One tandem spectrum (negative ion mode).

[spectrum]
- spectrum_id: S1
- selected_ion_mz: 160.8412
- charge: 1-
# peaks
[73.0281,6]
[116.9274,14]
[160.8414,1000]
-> Reads as inorganic or metal-containing ion. A better scan would help confirm this. (p = 0.78). Observed at 0.3 min. Energy setting: 30.

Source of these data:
Organism or sample type: Arabidopsis thaliana
Mass spectrometer: Thermo Q Exactive HF hybrid Orbitrap
Method: HILIC amide, negative mode
Material: plant tissue
Project: Arabidopsis Nit1 knockout metabolomics
